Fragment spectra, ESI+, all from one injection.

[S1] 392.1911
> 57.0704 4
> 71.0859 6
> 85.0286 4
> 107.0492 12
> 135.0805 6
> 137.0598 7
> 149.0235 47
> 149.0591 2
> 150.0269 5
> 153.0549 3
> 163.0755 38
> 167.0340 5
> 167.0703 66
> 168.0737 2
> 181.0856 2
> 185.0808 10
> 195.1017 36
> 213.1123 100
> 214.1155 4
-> Tentatively Dihydrosyringin, COc1cc(CCCO)cc(OC)c1OC1OC(CO)C(O)C(O)C1O or a related isomer (C17H26O9, [M+NH4]+). Elutes at 1.7 min.
Peak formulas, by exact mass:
- 57.0704 = C4H9+
- 71.0859 = C5H11+
- 85.0286 = C4H5O2+
- 107.0492 = C7H7O+
- 137.0598 = C8H9O2+
- 149.0235 = C8H5O3+
- 163.0755 = C10H11O2+
- 167.0340 = C8H7O4+
- 167.0703 = C9H11O3+
- 185.0808 = C9H13O4+
- 195.1017 = C11H15O3+ (loss of C6H15NO6)
- 213.1123 = C11H17O4+ (loss of C6H13NO5)
Chance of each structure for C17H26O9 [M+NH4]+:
- Dihydrosyringin, COc1cc(CCCO)cc(OC)c1OC1OC(CO)C(O)C(O)C1O (62%)
- not listed (38%)

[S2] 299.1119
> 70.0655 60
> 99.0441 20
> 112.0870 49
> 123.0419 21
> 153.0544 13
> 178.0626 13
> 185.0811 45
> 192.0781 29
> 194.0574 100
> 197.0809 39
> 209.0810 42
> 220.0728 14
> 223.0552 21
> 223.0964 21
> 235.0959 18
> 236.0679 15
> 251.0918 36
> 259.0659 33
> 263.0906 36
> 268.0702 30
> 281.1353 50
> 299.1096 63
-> Precursor loses CH5N to 268.0702, 2 H2O to 263.0906, CH2O2 + H2O to 235.0959, C6H10O4 to 153.0544. Small ions: 70.0655 C4H8N+. Possible markers: 70.0655 (proline immonium). Elutes at 1.7 min.

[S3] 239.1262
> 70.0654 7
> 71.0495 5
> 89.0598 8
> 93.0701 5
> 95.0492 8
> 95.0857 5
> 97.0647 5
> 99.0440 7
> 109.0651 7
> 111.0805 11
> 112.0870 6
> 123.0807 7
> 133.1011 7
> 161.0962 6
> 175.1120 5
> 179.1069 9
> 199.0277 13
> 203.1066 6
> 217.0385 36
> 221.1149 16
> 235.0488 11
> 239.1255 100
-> Precursor loses H2O to 221.1149. Small ions: 109.0651 C7H9O+, 95.0857 C7H11+, 93.0701 C7H9+, 89.0598 C4H9O2+, 71.0495 C4H7O+, 70.0654 C4H8N+. Possible markers: 89.0598 (polyethylene glycol unit), 70.0654 (proline immonium). Elutes at 1.7 min.

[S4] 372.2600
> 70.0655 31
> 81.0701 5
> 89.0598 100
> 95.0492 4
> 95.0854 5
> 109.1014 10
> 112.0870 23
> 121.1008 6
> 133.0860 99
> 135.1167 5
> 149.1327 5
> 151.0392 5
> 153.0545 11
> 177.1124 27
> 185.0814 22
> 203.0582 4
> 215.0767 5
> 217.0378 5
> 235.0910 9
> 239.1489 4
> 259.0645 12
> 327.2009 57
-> Tentative composition C16H38NO8+. Likely class: Organooxygen compounds. Elutes at 1.8 min.
Peak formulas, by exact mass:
- 81.0701 = C6H9+
- 89.0598 = C4H9O2+
- 95.0492 = C6H7O+
- 95.0854 = C7H11+
- 109.1014 = C8H13+
- 135.1167 = C10H15+
- 149.1327 = C11H17+
- 151.0392 = C8H7O3+
- 153.0545 = C8H9O3+
- 177.1124 = C8H17O4+ (loss of C8H21NO4)
- 185.0814 = C9H13O4+ (loss of C7H25NO4)
- 215.0767 = C6H15O8+ (loss of C10H23N)
- 239.1489 = C10H23O6+ (loss of C6H15NO2)
- 327.2009 = C14H31O8+ (loss of C2H7N)

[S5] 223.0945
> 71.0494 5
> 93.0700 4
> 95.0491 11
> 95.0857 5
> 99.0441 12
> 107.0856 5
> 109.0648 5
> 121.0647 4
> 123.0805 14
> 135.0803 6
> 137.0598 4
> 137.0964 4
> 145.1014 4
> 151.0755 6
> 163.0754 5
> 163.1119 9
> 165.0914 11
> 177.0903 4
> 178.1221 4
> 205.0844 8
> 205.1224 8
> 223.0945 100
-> Likely formula C10H16O4 ([M+Na]+, ion C10H16NaO4+). Elutes at 1.8 min.
Peak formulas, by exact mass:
- 71.0494 = C4H7O+ (loss of C6H9NaO3)
- 93.0700 = C7H9+ (loss of C3H7NaO4)
- 95.0491 = C6H7O+ (loss of C4H9NaO3)
- 95.0857 = C7H11+ (loss of C3H5NaO4)
- 99.0441 = C5H7O2+ (loss of C5H9NaO2)
- 107.0856 = C8H11+ (loss of C2H5NaO4)
- 109.0648 = C7H9O+ (loss of C3H7NaO3)
- 121.0647 = C8H9O+ (loss of C2H7NaO3)
- 137.0598 = C8H9O2+ (loss of C2H7NaO2)
- 137.0964 = C9H13O+ (loss of CH3NaO3)
- 151.0755 = C9H11O2+ (loss of CH5NaO2)
- 163.0754 = C10H11O2+ (loss of H5NaO2)
- 165.0914 = C10H13O2+ (loss of H3NaO2)
- 205.0844 = C10H14NaO3+ (loss of H2O)
- 223.0945 = C10H16NaO4+ precursor

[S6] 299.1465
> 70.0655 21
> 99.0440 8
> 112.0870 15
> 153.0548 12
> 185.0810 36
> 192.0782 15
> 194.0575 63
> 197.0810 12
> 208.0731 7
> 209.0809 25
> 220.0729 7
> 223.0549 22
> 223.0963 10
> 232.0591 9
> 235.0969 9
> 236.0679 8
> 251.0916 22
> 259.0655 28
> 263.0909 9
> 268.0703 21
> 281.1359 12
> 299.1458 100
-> Precursor loses H2O to 281.1359. Small ions: 70.0655 C4H8N+. Possible markers: 70.0655 (proline immonium). Elutes at 1.8 min.

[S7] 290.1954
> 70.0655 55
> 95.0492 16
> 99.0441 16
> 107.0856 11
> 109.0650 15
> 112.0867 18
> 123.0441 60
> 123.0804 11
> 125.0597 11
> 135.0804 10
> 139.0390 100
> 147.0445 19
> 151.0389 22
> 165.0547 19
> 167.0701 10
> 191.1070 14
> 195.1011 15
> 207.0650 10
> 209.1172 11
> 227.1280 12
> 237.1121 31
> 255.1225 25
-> Likely formula C14H27NO5 ([M+H]+, ion C14H28NO5+). A better scan would help confirm this. Elutes at 1.8 min.
Peak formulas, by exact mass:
- 70.0655 = C4H8N+
- 95.0492 = C6H7O+ (loss of C8H21NO4)
- 99.0441 = C5H7O2+ (loss of C9H21NO3)
- 107.0856 = C8H11+ (loss of C6H17NO5)
- 109.0650 = C7H9O+ (loss of C7H19NO4)
- 123.0441 = C7H7O2+ (loss of C7H21NO3)
- 125.0597 = C7H9O2+ (loss of C7H19NO3)
- 139.0390 = C7H7O3+ (loss of C7H21NO2)
- 147.0445 = C9H7O2+ (loss of C5H21NO3)
- 151.0389 = C8H7O3+ (loss of C6H21NO2)
- 191.1070 = C12H15O2+ (loss of C2H13NO3)
- 195.1011 = C11H15O3+ (loss of C3H13NO2)
- 209.1172 = C12H17O3+ (loss of C2H11NO2)
- 227.1280 = C12H19O4+ (loss of C2H9NO)

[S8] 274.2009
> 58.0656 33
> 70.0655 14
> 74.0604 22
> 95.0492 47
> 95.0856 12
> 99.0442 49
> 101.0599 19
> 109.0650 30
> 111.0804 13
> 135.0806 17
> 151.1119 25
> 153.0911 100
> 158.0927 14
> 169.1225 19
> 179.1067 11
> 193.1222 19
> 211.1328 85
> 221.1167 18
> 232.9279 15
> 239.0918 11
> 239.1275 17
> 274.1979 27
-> Ion formula C14H28NO4+; adduct and structure open. A better scan would help confirm this. Elutes at 1.8 min.
Peak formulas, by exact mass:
- 95.0492 = C6H7O+ (loss of C8H21NO3)
- 95.0856 = C7H11+ (loss of C7H17NO4)
- 99.0442 = C5H7O2+ (loss of C9H21NO2)
- 101.0599 = C5H9O2+ (loss of C9H19NO2)
- 109.0650 = C7H9O+ (loss of C7H19NO3)
- 111.0804 = C7H11O+ (loss of C7H17NO3)
- 169.1225 = C10H17O2+ (loss of C4H11NO2)
- 179.1067 = C11H15O2+ (loss of C3H13NO2)
- 193.1222 = C12H17O2+ (loss of C2H11NO2)
- 211.1328 = C12H19O3+ (loss of C2H9NO)

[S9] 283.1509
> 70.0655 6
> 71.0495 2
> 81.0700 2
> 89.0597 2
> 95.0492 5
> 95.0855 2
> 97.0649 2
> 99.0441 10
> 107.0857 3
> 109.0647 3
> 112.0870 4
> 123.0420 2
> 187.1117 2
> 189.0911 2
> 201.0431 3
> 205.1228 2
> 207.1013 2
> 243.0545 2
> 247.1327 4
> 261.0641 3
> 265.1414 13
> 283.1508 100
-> Precursor loses H2O to 265.1414. Small ions: 107.0857 C8H11+, 97.0649 C6H9O+, 95.0855 C7H11+, 89.0597 C4H9O2+, 81.0700 C6H9+, 71.0495 C4H7O+, 70.0655 C4H8N+. Possible markers: 89.0597 (polyethylene glycol unit), 70.0655 (proline immonium). Elutes at 1.8 min.

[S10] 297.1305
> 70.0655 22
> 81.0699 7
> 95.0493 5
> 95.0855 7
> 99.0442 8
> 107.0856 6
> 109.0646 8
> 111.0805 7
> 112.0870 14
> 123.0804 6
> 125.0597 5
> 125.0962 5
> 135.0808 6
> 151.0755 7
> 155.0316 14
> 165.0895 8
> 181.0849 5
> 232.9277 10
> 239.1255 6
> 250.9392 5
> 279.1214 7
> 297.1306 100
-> Precursor loses H2O to 279.1214, C5H8O4 to 165.0895. Small ions: 107.0856 C8H11+, 99.0442 C5H7O2+, 95.0855 C7H11+, 95.0493 C6H7O+, 81.0699 C6H9+, 70.0655 C4H8N+. Possible markers: 70.0655 (proline immonium). Elutes at 1.9 min.

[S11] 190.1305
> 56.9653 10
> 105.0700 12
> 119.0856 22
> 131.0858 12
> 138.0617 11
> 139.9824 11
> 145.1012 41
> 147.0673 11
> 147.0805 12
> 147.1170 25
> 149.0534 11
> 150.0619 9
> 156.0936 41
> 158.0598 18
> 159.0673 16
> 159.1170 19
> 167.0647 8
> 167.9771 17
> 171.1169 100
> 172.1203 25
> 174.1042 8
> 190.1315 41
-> Ion formula C13H17O+; adduct and structure open. The selected precursor is its M+1 isotope peak. Elutes at 1.9 min.

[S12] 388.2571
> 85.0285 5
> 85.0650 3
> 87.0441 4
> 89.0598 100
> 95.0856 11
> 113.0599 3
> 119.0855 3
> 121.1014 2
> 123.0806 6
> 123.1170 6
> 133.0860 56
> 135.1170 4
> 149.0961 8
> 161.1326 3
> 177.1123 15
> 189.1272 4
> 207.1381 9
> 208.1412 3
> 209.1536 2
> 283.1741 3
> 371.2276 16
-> Small ions: 123.1170 C9H15+, 95.0856 C7H11+, 89.0598 C4H9O2+, 85.0285 C4H5O2+. Possible markers: 89.0598 (polyethylene glycol unit). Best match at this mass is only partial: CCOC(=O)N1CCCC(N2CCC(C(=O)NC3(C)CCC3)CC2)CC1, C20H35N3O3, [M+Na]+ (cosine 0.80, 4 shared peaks). Elutes at 1.9 min.

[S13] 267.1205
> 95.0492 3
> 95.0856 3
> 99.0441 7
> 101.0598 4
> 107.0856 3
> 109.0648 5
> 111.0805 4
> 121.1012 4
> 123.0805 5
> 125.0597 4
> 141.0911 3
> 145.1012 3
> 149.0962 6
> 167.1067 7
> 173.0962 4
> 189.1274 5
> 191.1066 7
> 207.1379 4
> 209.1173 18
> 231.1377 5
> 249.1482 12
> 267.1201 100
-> Likely formula C12H20O5 ([M+Na]+, ion C12H20NaO5+). Elutes at 1.9 min.
Peak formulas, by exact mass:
- 95.0492 = C6H7O+ (loss of C6H13NaO4)
- 95.0856 = C7H11+ (loss of C5H9NaO5)
- 99.0441 = C5H7O2+ (loss of C7H13NaO3)
- 101.0598 = C5H9O2+ (loss of C7H11NaO3)
- 107.0856 = C8H11+ (loss of C4H9NaO5)
- 109.0648 = C7H9O+ (loss of C5H11NaO4)
- 111.0805 = C7H11O+ (loss of C5H9NaO4)
- 125.0597 = C7H9O2+ (loss of C5H11NaO3)
- 141.0911 = C8H13O2+ (loss of C4H7NaO3)
- 145.1012 = C11H13+ (loss of CH7NaO5)
- 167.1067 = C10H15O2+ (loss of C2H5NaO3)
- 173.0962 = C12H13O+ (loss of H7NaO4)
- 191.1066 = C12H15O2+ (loss of H5NaO3)
- 209.1173 = C12H17O3+ (loss of H3NaO2)
- 267.1201 = C12H20NaO5+ precursor

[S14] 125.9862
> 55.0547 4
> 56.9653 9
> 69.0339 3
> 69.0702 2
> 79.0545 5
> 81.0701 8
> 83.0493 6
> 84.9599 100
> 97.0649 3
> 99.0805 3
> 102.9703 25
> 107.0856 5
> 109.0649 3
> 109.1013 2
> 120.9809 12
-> Likely calcium adduct ion: CaC3H4NO2+. Elutes at 1.9 min.

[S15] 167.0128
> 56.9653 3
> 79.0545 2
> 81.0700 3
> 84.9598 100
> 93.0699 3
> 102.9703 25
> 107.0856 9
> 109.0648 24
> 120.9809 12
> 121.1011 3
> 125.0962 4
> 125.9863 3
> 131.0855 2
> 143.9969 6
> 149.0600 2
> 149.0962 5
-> Likely calcium adduct ion: CaC5H7N2O2+. Elutes at 1.9 min.

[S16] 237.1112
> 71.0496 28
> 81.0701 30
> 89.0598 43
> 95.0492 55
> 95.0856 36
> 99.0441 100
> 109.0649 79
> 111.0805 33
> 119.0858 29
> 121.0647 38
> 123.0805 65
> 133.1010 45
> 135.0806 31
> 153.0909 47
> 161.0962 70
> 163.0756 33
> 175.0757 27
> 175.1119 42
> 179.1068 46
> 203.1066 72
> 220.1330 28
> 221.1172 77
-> Small ions: 119.0858 C9H11+, 95.0856 C7H11+, 89.0598 C4H9O2+, 81.0701 C6H9+, 71.0496 C4H7O+. Possible markers: 89.0598 (polyethylene glycol unit). Elutes at 1.9 min.

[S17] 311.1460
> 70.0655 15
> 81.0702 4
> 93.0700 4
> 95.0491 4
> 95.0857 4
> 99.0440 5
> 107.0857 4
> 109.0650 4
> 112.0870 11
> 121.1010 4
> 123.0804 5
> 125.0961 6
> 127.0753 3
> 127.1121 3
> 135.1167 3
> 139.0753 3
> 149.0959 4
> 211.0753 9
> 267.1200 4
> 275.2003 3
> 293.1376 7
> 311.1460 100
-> Small ions: 135.1167 C10H15+, 127.1121 C8H15O+, 109.0650 C7H9O+, 107.0857 C8H11+, 95.0857 C7H11+, 93.0700 C7H9+, 81.0702 C6H9+, 70.0655 C4H8N+. Possible markers: 70.0655 (proline immonium). Elutes at 1.9 min.

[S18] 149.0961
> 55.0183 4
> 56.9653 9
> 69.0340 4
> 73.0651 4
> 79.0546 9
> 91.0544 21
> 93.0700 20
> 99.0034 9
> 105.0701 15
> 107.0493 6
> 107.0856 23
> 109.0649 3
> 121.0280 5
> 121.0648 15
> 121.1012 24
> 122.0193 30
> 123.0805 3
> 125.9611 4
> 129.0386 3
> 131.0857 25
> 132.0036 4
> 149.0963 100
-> Ion formula C10H13O+; adduct and structure open. Elutes at 2.0 min.
Peak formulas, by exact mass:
- 55.0183 = C3H3O+ (loss of C7H10)
- 69.0340 = C4H5O+ (loss of C6H8)
- 73.0651 = C4H9O+ (loss of C6H4)
- 79.0546 = C6H7+ (loss of C4H6O)
- 91.0544 = C7H7+ (loss of C3H6O)
- 93.0700 = C7H9+ (loss of C3H4O)
- 105.0701 = C8H9+ (loss of C2H4O)
- 107.0493 = C7H7O+ (loss of C3H6)
- 107.0856 = C8H11+ (loss of C2H2O)
- 109.0649 = C7H9O+ (loss of C3H4)
- 121.0648 = C8H9O+ (loss of C2H4)
- 131.0857 = C10H11+ (loss of H2O)

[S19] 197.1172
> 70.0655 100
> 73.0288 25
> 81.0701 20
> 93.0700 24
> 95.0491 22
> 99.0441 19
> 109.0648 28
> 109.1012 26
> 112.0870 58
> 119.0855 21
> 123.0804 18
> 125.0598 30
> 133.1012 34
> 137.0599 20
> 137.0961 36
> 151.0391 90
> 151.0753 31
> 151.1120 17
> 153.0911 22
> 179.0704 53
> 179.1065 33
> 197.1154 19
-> Precursor loses H2O to 179.1065, CH2O2 to 151.1120, C2H6O to 151.0753, C2H4O2 to 137.0961. Small ions: 151.1120 C10H15O+, 119.0855 C9H11+, 109.1012 C8H13+, 93.0700 C7H9+, 81.0701 C6H9+, 73.0288 C3H5O2+. Elutes at 2.0 min.

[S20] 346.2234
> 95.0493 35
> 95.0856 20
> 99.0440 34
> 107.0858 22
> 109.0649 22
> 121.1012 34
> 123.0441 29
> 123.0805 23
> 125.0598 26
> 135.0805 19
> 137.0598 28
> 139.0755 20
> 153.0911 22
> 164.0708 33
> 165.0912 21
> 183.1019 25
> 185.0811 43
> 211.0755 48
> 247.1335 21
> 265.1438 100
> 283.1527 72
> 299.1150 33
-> Tentative composition C17H32NO6+. A better scan would help confirm this. Elutes at 2.0 min.
Peak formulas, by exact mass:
- 95.0493 = C6H7O+
- 95.0856 = C7H11+
- 99.0440 = C5H7O2+
- 107.0858 = C8H11+
- 109.0649 = C7H9O+
- 123.0441 = C7H7O2+
- 125.0598 = C7H9O2+
- 137.0598 = C8H9O2+
- 139.0755 = C8H11O2+
- 153.0911 = C9H13O2+ (loss of C8H19NO4)
- 164.0708 = C9H10NO2+ (loss of C8H22O4)
- 165.0912 = C10H13O2+ (loss of C7H19NO4)
- 183.1019 = C10H15O3+ (loss of C7H17NO3)
- 185.0811 = C9H13O4+ (loss of C8H19NO2)
- 247.1335 = C15H19O3+ (loss of C2H13NO3)
- 265.1438 = C15H21O4+ (loss of C2H11NO2)
- 283.1527 = C15H23O5+ (loss of C2H9NO)

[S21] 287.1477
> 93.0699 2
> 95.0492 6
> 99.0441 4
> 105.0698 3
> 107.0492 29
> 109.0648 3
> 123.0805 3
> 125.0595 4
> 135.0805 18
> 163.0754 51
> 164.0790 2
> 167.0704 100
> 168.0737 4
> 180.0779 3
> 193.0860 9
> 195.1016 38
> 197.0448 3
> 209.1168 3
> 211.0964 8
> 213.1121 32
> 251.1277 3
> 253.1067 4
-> Likely formula C14H22O6 ([M+H]+, ion C14H23O6+). Elutes at 2.0 min.
Peak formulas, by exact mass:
- 95.0492 = C6H7O+ (loss of C8H16O5)
- 99.0441 = C5H7O2+ (loss of C9H16O4)
- 107.0492 = C7H7O+ (loss of C7H16O5)
- 167.0704 = C9H11O3+ (loss of C5H12O3)
- 193.0860 = C11H13O3+ (loss of C3H10O3)
- 195.1016 = C11H15O3+ (loss of C3H8O3)
- 211.0964 = C11H15O4+ (loss of C3H8O2)
- 213.1121 = C11H17O4+ (loss of C3H6O2)
- 253.1067 = C13H17O5+ (loss of CH6O)
Chance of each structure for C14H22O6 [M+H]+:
- COc1cc(CCCO)cc(OC)c1OC(CO)CO (14%)
- not listed (86%)

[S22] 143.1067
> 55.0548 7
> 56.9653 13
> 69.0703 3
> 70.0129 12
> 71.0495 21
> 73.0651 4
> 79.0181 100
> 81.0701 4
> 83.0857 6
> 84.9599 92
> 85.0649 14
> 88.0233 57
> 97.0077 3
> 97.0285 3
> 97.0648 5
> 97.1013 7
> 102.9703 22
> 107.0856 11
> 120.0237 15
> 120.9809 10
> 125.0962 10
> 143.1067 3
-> Likely formula C8H14O2 ([M+H]+, ion C8H15O2+). Much of the strong signal is not assigned to this ion. Elutes at 2.0 min.

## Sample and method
Organism: Homo sapiens
MS platform: Q Exactive
Sample: extract: ethanol-water (9:1); material: anal region; method: C18 positive ESI, Q Exactive; clinical group: healthy
Title: Amerindians UrbanizationGradient
Keywords: feces, urine, skin, urban
